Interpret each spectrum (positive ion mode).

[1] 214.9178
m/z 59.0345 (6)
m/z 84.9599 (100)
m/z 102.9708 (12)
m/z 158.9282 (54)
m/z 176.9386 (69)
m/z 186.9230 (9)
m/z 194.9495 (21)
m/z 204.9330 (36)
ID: Likely inorganic or metal-containing ion. (p = 0.80). tR 2.0 min.

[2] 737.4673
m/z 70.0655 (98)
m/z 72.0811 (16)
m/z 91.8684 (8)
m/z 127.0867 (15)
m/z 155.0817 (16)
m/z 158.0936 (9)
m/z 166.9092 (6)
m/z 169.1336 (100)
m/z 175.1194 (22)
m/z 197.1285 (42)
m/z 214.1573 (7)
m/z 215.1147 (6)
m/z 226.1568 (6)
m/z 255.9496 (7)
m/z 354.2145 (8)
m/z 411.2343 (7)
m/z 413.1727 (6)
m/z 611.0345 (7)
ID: Low-mass fragments fit 169.1336 C9H17N2O+, 155.0817 C7H11N2O2+, 127.0867 C6H11N2O+, 72.0811 C4H10N+, 70.0655 C4H8N+. Often a marker: 70.0655 (proline immonium); isomers are possible. No formula scored well. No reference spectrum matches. tR 2.5 min.

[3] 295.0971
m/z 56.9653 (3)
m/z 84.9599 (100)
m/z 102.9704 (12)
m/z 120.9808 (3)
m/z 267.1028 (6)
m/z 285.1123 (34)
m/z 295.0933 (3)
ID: Reads as calcium adduct ion (CaC12H19N2O4+). (p = 0.51). tR 2.6 min.

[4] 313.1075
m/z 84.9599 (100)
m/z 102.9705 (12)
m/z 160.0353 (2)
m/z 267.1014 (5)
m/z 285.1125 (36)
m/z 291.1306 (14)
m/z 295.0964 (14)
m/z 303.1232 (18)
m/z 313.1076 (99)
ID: Neutral losses: H2O to 295.0964, CO to 285.1125. No formula scored well. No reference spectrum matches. tR 2.6 min.

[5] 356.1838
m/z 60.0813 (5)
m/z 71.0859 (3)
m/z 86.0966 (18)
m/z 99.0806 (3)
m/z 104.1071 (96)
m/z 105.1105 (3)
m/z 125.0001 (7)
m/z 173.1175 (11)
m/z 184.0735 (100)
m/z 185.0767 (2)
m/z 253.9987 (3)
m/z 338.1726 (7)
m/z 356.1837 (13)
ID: Probably LPC 6:0, C14H30NO7P, as [M+H]+. (p = 0.74). tR 2.7 min.
Annotated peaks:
356.1837 C14H31NO7P+ precursor
338.1726 C14H29NO6P+ loss of H2O
184.0735 C5H15NO4P+
173.1175 C9H17O3+
125.0001 C2H6O4P+
104.1071 C5H14NO+
86.0966 C5H12N+
60.0813 C3H10N+

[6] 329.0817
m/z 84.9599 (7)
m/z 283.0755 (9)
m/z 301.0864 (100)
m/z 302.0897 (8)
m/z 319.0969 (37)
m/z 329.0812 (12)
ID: Ion formula probably C21H13O4+. (p = 0.63). tR 2.9 min.
Annotated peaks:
329.0812 C21H13O4+ precursor
301.0864 C20H13O3+ loss of CO
283.0755 C20H11O2+ loss of CH2O2

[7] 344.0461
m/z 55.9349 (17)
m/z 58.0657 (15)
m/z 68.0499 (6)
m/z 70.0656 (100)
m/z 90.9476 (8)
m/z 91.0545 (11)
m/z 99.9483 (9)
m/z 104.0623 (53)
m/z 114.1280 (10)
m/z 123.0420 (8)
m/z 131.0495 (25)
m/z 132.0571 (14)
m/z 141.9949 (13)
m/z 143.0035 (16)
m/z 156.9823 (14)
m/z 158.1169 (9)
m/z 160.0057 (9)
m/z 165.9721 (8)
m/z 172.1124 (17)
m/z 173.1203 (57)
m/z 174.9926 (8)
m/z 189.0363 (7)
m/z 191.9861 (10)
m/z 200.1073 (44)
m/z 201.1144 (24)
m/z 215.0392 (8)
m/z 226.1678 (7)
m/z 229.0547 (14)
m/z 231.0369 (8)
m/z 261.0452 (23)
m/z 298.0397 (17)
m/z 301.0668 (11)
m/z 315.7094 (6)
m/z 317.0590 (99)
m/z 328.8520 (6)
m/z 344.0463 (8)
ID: Neutral losses: CH2O2 to 298.0397. Low-mass fragments fit 114.1280 C7H16N+, 91.0545 C7H7+, 70.0656 C4H8N+, 68.0499 C4H6N+. Often a marker: 70.0656 (proline immonium); isomers are possible. No formula scored well. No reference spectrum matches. tR 2.9 min.

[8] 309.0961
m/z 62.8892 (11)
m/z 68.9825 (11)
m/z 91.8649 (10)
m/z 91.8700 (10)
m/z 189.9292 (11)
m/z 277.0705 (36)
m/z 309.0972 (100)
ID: C14H14N4NaO3+; most likely C14H14N4O3 as [M+Na]+. No structure assigned. Likely class: Pteridines and derivatives. This ion alone may not settle the call. (p = 0.89). tR 3.2 min.
Annotated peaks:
309.0972 C14H14N4NaO3+ precursor
277.0705 C13H10N4NaO2+ loss of CH4O

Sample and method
Sample origin: Pseudomonas psychrophila
Mass spectrometer: Q Exactive
Preparation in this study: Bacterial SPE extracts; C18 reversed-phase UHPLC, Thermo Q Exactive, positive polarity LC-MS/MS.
Method: C18 RP, positive, Q Exactive
Title: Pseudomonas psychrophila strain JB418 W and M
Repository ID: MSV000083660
